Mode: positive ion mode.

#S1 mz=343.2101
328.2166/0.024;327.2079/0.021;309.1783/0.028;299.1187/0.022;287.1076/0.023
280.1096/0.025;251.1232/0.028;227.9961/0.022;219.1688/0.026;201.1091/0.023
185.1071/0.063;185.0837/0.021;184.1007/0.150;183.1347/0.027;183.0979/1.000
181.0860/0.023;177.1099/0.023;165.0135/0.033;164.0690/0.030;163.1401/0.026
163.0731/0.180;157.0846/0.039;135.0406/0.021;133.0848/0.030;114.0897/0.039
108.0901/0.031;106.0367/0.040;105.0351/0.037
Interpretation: Tentative composition C16H32NaO6+. This scan alone may not settle the call. (p = 0.57). It comes off at 1.1 min.
Peaks: 183.0979: C8H16NaO3+

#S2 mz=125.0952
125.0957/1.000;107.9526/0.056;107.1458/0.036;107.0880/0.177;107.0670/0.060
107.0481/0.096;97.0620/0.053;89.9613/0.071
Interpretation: Composition C8H13O+; not identified further. This scan alone may not settle the call. It comes off at 1.0 min.

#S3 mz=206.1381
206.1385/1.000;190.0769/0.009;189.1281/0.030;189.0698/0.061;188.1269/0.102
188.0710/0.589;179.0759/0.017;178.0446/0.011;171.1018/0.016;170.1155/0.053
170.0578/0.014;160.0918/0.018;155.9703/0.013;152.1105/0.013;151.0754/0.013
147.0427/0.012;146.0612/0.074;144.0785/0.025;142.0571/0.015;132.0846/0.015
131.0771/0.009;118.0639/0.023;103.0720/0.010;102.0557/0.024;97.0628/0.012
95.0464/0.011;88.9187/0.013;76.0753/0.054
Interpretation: Tentative composition C9H20NO4+. It comes off at 1.0 min.

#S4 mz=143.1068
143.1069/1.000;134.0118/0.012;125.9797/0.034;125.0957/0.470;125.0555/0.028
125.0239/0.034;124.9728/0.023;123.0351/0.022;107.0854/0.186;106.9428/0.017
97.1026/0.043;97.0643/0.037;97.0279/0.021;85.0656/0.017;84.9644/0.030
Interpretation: Likely formula C8H14O2 ([M+H]+, ion C8H15O2+). This scan alone may not settle the call. (p = 0.73). It comes off at 0.8 min.
Peaks: 97.0643: C6H9O+ loss of C2H6O; 107.0854: C8H11+ loss of 2 H2O; 125.0957: C8H13O+ loss of H2O; 143.1069: C8H15O2+ (precursor)

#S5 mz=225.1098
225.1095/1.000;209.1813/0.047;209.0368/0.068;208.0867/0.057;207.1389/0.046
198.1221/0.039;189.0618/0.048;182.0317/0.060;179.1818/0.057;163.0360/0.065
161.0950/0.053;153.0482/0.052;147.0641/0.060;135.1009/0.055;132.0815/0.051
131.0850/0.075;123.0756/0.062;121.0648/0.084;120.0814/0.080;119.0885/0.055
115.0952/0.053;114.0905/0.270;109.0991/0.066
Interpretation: Fragments with one fitting formula: 135.1009 C6H15O3+, 131.0850 C10H11+, 120.0814 C8H10N+. No formula scored well. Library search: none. It comes off at 1.3 min.

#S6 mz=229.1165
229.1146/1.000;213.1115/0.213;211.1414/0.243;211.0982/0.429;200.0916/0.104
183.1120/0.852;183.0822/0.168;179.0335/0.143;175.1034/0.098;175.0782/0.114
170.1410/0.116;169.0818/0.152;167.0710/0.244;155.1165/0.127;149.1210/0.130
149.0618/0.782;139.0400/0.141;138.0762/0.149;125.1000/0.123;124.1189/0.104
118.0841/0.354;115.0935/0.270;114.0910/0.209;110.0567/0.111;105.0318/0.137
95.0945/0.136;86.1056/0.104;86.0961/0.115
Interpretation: Mass differences fit C2H2O3 to 155.1165. Fragments with one fitting formula: 86.0961 C5H12N+. No formula scored well. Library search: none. It comes off at 1.2 min.

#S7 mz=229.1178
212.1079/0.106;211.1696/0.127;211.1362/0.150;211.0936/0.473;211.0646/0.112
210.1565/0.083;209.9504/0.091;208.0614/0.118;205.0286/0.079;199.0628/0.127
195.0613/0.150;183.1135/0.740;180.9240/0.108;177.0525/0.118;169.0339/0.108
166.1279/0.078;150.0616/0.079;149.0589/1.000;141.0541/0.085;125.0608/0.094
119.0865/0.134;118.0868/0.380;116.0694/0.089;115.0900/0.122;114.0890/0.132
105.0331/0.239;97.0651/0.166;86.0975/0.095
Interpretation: Fragments with one fitting formula: 118.0868 C5H12NO2+, 116.0694 C5H10NO2+, 97.0651 C6H9O+. No formula scored well. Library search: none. It comes off at 1.1 min.

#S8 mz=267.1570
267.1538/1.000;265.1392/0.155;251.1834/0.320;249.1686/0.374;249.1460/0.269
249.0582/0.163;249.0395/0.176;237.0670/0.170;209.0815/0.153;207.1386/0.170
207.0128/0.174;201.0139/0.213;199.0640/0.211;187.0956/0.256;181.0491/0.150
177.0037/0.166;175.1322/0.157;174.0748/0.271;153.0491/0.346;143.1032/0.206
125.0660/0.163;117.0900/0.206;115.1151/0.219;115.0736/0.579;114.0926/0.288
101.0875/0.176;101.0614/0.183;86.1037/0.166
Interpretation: Tentative composition C13H24NaO4+. This scan alone may not settle the call. It comes off at 1.2 min.

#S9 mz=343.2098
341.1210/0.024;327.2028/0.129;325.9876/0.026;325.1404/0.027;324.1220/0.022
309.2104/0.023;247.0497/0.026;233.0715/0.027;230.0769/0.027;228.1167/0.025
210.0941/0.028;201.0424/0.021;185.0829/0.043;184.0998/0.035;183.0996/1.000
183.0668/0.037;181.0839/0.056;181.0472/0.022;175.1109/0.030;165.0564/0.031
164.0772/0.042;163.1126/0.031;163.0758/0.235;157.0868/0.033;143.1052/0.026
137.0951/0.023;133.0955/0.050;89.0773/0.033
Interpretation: Composition C16H32NaO6+; not identified further. This scan alone may not settle the call. (p = 0.95). It comes off at 1.0 min.
Peaks: 163.0758: C10H11O2+

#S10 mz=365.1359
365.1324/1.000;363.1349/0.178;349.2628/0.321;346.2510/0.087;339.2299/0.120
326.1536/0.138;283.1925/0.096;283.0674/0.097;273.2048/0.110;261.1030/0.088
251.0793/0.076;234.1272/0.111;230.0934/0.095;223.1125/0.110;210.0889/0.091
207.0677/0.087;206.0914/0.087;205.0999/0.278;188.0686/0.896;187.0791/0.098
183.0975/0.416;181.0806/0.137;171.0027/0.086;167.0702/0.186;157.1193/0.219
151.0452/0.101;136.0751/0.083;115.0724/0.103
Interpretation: Tentatively Di(propylene glycol) dibenzoate, CC(COCC(C)OC(=O)c1ccccc1)OC(=O)c1ccccc1 or a related isomer (C20H22O5, [M+Na]+). This ion alone may not settle the call. (p = 0.68). It comes off at 1.2 min.
Peaks: 167.0702: C9H11O3+; 183.0975: C8H16NaO3+; 205.0999: C16H13+; 210.0889: C11H14O4+•; 223.1125: C16H15O+; 230.0934: C14H14O3+•; 365.1324: C20H22NaO5+ (precursor)

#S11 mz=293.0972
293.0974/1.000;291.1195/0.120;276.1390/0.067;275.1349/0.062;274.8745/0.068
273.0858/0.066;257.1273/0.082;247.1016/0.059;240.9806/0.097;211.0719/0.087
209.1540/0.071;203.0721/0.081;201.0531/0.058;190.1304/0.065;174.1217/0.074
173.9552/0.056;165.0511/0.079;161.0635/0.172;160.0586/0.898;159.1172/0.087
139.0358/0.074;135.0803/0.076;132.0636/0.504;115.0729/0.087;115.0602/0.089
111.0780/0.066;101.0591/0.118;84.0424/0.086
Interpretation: [M+H]+ of C10H16N2O8; best candidate, uncertain: EDTA, O=C(O)CN(CCN(CC(=O)O)CC(=O)O)CC(=O)O. (p = 0.58). It comes off at 0.9 min.
Ranked candidates for C10H16N2O8 [M+H]+: EDTA, O=C(O)CN(CCN(CC(=O)O)CC(=O)O)CC(=O)O (58%); none of these (42%)
Peaks: 101.0591: C5H9O2+; 135.0803: C9H11O+; 160.0586: C6H10NO4+; 165.0511: C4H9N2O5+; 211.0719: C9H11N2O4+ loss of CH6O4; 293.0974: C10H17N2O8+ (precursor)

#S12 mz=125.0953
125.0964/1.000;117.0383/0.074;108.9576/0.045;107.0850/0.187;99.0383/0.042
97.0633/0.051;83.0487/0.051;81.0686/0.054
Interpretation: Likely formula C8H12O ([M+H]+, ion C8H13O+). (p = 0.73). It comes off at 1.0 min.
Peaks: 81.0686: C6H9+ loss of C2H4O; 83.0487: C5H7O+ loss of C3H6; 97.0633: C6H9O+ loss of C2H4; 107.0850: C8H11+ loss of H2O; 125.0964: C8H13O+ (precursor)

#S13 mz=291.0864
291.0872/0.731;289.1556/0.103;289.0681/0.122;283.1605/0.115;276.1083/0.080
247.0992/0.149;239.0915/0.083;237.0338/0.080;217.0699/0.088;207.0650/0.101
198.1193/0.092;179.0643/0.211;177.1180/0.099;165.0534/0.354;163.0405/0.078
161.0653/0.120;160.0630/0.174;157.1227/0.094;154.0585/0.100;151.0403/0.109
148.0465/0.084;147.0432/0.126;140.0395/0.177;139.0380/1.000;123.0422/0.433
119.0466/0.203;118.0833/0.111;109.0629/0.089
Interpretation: Composition C15H15O6+; not identified further. It comes off at 1.2 min.

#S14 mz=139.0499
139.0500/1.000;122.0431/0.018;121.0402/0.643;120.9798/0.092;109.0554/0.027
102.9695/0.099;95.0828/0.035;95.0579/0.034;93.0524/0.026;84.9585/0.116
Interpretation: Likely formula C6H6N2O2 ([M+H]+, ion C6H7N2O2+). This scan alone may not settle the call. (p = 0.91). It comes off at 0.8 min.
Ranked candidates for C6H6N2O2 [M+H]+: 1-hydroxy-2-(nitrosomethylidene)pyridine, O=NC=C1C=CC=CN1O (7%); Urocanic acid, O=C(O)C=Cc1cnc[nH]1 (6%); 2-aminonicotinic acid, Nc1ncccc1C(=O)O (6%); Nicoxamat, O=C(NO)c1cccnc1 (4%); none of these (77%)
Peaks: 121.0402: C6H5N2O+ loss of H2O; 139.0500: C6H7N2O2+ (precursor)

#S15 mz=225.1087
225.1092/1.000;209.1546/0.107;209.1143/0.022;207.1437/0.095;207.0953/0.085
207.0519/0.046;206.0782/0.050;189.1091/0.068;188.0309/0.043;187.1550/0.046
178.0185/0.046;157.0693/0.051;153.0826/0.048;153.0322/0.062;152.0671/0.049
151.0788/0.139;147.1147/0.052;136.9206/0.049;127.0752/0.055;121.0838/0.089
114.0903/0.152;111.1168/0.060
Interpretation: Tentative composition C10H18NaO4+. This scan alone may not settle the call. It comes off at 1.2 min.

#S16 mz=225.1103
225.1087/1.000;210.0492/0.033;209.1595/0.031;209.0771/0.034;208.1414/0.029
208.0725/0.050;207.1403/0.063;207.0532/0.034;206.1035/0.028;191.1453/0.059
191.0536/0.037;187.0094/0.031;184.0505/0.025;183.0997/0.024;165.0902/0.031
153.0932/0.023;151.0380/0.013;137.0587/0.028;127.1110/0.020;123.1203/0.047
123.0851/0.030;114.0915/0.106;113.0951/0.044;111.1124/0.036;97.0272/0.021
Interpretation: Tentative composition C10H18NaO4+. This scan alone may not settle the call. It comes off at 1.2 min.

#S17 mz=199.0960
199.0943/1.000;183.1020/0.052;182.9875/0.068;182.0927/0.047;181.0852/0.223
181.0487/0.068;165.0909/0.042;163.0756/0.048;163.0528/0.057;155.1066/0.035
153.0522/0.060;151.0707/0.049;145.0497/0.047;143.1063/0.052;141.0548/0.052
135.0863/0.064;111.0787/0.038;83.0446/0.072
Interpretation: Likely formula C10H14O4 ([M+H]+, ion C10H15O4+). It comes off at 1.0 min.

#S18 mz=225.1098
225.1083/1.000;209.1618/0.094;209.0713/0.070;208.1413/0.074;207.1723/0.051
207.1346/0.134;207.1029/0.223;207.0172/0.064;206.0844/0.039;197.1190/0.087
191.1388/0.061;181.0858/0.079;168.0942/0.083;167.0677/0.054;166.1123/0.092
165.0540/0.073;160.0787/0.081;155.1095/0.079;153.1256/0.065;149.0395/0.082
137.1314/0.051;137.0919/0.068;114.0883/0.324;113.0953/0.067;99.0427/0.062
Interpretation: Tentative composition C10H18NaO4+. This scan alone may not settle the call. It comes off at 1.1 min.

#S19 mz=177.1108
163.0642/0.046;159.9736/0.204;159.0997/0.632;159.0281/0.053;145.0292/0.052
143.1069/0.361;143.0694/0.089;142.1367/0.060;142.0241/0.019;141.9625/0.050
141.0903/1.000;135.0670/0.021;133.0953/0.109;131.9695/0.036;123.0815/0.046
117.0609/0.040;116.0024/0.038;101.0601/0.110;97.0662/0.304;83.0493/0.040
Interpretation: Likely formula C8H16O4 ([M+H]+, ion C8H17O4+). This scan alone may not settle the call. (p = 0.86). It comes off at 1.0 min.
Peaks: 101.0601: C5H9O2+ loss of C3H8O2; 141.0903: C8H13O2+ loss of 2 H2O; 143.0694: C7H11O3+ loss of CH6O; 159.0997: C8H15O3+ loss of H2O

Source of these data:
Organism listed for the study: Homo sapiens
MS platform: maXis
Preparation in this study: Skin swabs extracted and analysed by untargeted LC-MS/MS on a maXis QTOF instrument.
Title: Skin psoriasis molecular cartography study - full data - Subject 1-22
